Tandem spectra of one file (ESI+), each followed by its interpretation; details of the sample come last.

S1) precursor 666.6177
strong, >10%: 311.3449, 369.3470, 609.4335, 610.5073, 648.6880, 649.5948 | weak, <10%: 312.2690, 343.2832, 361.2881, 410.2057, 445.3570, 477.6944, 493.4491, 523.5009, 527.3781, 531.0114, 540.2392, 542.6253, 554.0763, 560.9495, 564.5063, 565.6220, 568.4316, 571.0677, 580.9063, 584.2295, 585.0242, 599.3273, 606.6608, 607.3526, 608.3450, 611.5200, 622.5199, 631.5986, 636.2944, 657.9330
Ion formula probably C45H80NO2+. Much of the strong signal is not assigned to this ion. Elutes at 28.9 min.

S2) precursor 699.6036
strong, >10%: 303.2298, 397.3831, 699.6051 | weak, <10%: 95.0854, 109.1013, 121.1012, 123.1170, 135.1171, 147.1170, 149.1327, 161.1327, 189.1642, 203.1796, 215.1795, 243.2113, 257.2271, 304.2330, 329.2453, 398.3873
[M+Na]+ of C47H80O2; probably SE 29:1/18:2, CCCCCC=CCC=CCCCCCCCC(=O)OC1CCC2(C)C(=CCC3C2CCC2(C)C(C(C)CCC(CC)C(C)C)CCC32)C1 or a near isomer. Class: Steroids and steroid derivatives. Elutes at 28.9 min.
Structure candidates for C47H80O2 [M+Na]+, most likely first: SE 29:1/18:2, CCCCCC=CCC=CCCCCCCCC(=O)OC1CCC2(C)C(=CCC3C2CCC2(C)C(C(C)CCC(CC)C(C)C)CCC32)C1: 0.78 | not listed: 0.22

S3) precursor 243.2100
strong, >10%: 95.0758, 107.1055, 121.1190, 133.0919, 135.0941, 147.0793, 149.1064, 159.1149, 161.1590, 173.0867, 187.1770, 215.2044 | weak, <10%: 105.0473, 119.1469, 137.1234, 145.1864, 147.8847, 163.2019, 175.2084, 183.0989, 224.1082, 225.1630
Ion formula probably C18H27+. This scan alone may not settle the call. Much of the strong signal is not assigned to this ion. Elutes at 29.2 min.

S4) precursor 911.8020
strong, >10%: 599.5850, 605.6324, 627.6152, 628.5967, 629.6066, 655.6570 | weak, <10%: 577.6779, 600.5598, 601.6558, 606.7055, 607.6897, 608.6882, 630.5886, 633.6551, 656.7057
Ion formula C57H108NaO6+; adduct and structure open. This scan alone may not settle the call. Elutes at 29.3 min.

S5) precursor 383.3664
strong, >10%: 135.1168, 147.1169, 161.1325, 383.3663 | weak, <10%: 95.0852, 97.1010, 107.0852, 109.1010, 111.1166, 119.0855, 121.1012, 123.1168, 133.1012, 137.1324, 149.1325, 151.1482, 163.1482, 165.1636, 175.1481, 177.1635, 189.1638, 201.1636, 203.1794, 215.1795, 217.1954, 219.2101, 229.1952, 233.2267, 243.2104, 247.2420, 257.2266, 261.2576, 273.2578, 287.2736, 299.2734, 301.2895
Ion formula C28H47+; adduct and structure open. Class: Steroids and steroid derivatives. Elutes at 28.7 min.
Structure candidates, most likely first: Campesterol, CC(C)C(C)CCC(C)C1CCC2C3CC=C4CC(O)CCC4(C)C3CCC12C as [M+H-H2O]+: 0.30 | 6alpha-hydroxycampestanol, CC(C)C(C)CCC(C)C1CCC2C3CC(O)C4CC(O)CCC4(C)C3CCC12C as [M+H-2H2O]+: 0.04 | not listed: 0.66

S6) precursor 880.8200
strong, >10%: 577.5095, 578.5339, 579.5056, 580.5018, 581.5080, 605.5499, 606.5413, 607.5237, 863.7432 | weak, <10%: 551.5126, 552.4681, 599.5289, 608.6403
Ion formula probably C55H108NO6+. The selected precursor is its M+2 isotope peak. Elutes at 28.7 min.

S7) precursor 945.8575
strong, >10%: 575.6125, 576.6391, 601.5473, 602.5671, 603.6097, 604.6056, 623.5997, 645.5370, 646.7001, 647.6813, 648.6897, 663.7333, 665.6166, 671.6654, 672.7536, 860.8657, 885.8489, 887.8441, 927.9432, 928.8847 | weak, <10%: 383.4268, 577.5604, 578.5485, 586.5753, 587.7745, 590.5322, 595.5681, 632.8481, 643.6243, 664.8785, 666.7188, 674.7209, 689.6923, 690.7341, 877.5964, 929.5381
Ion formula probably C59H113N2O6+. Another ion of the same compound would help confirm this. Elutes at 28.8 min.

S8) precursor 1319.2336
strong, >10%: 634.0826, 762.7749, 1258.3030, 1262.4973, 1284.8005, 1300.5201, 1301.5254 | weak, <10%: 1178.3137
Ion formula C90H160NO4+; adduct and structure open. Another ion of the same compound would help confirm this. Elutes at 29.1 min.

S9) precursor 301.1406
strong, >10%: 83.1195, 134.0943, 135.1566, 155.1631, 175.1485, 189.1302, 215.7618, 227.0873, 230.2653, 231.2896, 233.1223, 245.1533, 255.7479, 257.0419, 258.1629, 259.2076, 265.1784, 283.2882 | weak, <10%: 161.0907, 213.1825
Ion formula probably C16H22NaO4+. This scan alone may not settle the call. Elutes at 29.0 min.

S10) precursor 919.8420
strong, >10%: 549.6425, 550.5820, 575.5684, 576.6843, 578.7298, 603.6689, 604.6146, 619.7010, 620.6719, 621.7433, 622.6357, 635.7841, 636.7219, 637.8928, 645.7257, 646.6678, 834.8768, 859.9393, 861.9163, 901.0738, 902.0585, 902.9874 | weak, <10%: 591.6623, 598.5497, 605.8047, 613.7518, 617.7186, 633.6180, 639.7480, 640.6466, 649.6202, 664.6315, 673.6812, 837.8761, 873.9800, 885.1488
Ion formula probably C57H111N2O6+. Another ion of the same compound would help confirm this. Elutes at 28.7 min.

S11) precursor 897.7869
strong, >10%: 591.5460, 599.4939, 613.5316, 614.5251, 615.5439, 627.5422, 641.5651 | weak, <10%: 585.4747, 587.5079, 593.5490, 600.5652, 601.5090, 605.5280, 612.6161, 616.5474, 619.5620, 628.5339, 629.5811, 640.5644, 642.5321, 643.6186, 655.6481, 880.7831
Ion formula probably C56H106NaO6+. This scan alone may not settle the call. Elutes at 29.0 min.

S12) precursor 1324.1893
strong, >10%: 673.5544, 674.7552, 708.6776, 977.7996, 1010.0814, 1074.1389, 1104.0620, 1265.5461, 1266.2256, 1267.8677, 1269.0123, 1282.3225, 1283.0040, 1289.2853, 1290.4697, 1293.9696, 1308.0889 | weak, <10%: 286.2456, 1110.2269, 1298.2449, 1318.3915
Ion formula probably C90H156NaO4+. Another ion of the same compound would help confirm this. Much of the strong signal is not assigned to this ion. Elutes at 29.3 min.

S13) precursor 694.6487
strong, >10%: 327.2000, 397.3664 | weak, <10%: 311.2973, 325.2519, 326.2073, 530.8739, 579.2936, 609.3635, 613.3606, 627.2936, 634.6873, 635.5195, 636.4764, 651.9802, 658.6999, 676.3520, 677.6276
Ion formula probably C47H84NO2+. This scan alone may not settle the call. Elutes at 28.9 min.

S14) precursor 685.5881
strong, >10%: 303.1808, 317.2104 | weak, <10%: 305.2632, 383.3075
Ion formula C46H78NaO2+; adduct and structure open. This scan alone may not settle the call. Much of the strong signal is not assigned to this ion. Elutes at 28.8 min.

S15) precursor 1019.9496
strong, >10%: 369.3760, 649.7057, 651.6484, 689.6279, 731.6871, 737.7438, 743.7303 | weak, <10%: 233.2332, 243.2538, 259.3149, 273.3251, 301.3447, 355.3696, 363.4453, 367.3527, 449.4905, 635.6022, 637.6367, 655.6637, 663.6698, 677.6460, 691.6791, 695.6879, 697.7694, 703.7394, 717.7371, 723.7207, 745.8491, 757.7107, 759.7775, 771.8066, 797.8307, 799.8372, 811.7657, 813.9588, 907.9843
Ion formula probably C72H123O2+. This scan alone may not settle the call. Elutes at 29.1 min.

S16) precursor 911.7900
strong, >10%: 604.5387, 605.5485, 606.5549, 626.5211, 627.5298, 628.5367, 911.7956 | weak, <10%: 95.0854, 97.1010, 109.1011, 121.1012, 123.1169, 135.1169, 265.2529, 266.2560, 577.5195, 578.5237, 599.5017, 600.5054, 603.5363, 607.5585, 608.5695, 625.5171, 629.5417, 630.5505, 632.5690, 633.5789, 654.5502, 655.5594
Ion formula probably C57H106NaO6+. The selected precursor is its M+2 isotope peak. Elutes at 28.7 min.

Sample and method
Sample origin: Homo sapiens
Mass spectrometer: LTQ Velos ETD
This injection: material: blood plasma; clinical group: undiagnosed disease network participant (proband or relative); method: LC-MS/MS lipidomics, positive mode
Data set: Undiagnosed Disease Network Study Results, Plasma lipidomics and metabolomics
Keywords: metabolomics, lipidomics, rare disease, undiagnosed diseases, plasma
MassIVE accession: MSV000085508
